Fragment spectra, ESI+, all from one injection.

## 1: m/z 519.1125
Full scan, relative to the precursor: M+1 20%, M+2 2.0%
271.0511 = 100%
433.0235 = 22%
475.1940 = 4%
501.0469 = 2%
Ion formula probably C24H23O13+. This scan alone may not settle the call. Much of the strong signal is not assigned to this ion. RT = 50.7 min CE 35.

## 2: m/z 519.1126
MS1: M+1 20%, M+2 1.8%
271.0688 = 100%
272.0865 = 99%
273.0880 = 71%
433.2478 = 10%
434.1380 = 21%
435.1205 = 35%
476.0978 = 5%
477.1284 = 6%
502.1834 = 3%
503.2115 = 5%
Ion formula probably C24H23O13+. This scan alone may not settle the call. Much of the strong signal is not assigned to this ion. RT = 50.8 min CE 35.

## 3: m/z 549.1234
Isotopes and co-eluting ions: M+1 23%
301.0927 = 100% [C13H17O8+]
463.0589 = 24%
505.1620 = 5%
531.0614 = 3%
Ion formula probably C25H25O14+. This scan alone may not settle the call. (p = 0.83). RT = 50.9 min CE 35.
Ranked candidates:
- Peonidin 3-(6''-malonyl-glucoside), COc1cc(-c2[o+]c3cc(O)cc(O)c3cc2OC2OC(COC(=O)CC(=O)O)C(O)C(O)C2O)ccc1O as [M]+: 8%
- COc1c(OC2OC(COC(=O)CC(=O)O)C(O)C(O)C2O)cc2oc(-c3ccc(O)cc3)cc(=O)c2c1O as [M+H]+: 4%
- Luteolin 4'-methyl ether 7-(6''-malonylglucoside), COc1ccc(-c2cc(=O)c3c(O)cc(OC4OC(COC(=O)CC(=O)O)C(O)C(O)C4O)cc3o2)cc1O as [M+H]+: 4%
- Chrysoeriol 7-O-(6''-malonyl-glucoside), COc1cc(-c2cc(=O)c3c(O)cc(OC4OC(COC(=O)CC(=O)O)C(O)C(O)C4O)cc3o2)ccc1O as [M+H]+: 4%
- none of these: 80%

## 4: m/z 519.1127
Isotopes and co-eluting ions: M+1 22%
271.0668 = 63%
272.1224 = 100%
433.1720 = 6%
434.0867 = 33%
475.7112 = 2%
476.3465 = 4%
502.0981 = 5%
Ion formula probably C24H23O13+. This scan alone may not settle the call. Much of the strong signal is not assigned to this ion. RT = 50.7 min CE 35.

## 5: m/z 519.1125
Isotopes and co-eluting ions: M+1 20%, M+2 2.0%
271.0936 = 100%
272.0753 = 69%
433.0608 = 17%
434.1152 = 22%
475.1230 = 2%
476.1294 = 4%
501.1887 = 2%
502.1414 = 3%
Ion formula probably C24H23O13+. This scan alone may not settle the call. Much of the strong signal is not assigned to this ion. RT = 50.7 min CE 35.

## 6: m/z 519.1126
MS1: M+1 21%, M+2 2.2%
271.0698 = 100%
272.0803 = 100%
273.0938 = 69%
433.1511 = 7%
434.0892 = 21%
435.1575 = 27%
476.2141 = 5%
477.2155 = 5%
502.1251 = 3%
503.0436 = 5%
Ion formula probably C24H23O13+. This scan alone may not settle the call. Much of the strong signal is not assigned to this ion. RT = 50.9 min CE 35.

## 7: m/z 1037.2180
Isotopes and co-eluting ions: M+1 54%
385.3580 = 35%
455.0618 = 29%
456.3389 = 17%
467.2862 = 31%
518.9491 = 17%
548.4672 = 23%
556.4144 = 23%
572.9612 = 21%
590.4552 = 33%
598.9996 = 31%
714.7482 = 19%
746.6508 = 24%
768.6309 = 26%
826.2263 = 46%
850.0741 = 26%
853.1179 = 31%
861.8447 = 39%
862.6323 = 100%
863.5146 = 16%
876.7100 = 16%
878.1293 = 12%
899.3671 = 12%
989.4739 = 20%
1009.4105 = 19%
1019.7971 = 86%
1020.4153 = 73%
Ion formula probably C48H45O26+. Much of the strong signal is not assigned to this ion. RT = 50.5 min CE 35.

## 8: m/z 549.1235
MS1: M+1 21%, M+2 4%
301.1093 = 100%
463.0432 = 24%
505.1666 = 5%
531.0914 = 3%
Ion formula probably C25H25O14+. This scan alone may not settle the call. RT = 50.9 min CE 35.

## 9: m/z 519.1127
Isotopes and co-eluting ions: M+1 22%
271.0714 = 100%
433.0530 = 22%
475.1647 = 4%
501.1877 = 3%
Ion formula probably C24H23O13+. This scan alone may not settle the call. Much of the strong signal is not assigned to this ion. RT = 50.7 min CE 35.

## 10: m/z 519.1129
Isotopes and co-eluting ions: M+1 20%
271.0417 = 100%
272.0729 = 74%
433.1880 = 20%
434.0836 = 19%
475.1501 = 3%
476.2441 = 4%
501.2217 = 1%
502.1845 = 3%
Ion formula probably C24H23O13+. This scan alone may not settle the call. Much of the strong signal is not assigned to this ion. RT = 50.8 min CE 35.

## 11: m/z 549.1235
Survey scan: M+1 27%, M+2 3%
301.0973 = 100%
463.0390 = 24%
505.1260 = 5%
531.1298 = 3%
Ion formula probably C25H25O14+. This scan alone may not settle the call. Much of the strong signal is not assigned to this ion. RT = 50.9 min CE 35.

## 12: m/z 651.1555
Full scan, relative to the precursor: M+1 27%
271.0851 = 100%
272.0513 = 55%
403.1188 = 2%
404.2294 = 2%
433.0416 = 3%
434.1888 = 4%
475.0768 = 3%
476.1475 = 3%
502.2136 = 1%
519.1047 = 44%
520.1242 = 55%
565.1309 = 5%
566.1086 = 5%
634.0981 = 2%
Candidate ion formulas, none certain: C21H37N2O17P2+ (97% of fragment height). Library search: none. RT = 50.7 min CE 35.

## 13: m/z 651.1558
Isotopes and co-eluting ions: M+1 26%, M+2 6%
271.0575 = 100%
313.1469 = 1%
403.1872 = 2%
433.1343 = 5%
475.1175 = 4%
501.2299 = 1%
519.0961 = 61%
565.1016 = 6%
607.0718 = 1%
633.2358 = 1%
Candidate ion formulas, none certain: C24H38NaO15P2+ (93% of fragment height). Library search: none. RT = 50.6 min CE 35.

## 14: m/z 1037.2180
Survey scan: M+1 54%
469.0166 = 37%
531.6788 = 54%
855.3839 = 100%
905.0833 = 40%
Ion formula probably C48H45O26+. Much of the strong signal is not assigned to this ion. RT = 50.5 min CE 35.

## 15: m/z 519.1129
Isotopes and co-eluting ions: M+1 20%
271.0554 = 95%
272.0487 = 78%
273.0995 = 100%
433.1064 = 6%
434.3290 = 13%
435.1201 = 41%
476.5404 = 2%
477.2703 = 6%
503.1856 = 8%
Ion formula probably C24H23O13+. This scan alone may not settle the call. RT = 50.8 min CE 35.

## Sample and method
Listed for the study as a whole: Petroselinum crispum, blank sample
Mass spectrometer: LTQ-FT (Thermo Fisher Scientific)
Sample metadata: organism: Petroselinum crispum; cultivar: Paramount; tissue: shoot
Study: LC-MS analysis of parsley
Repository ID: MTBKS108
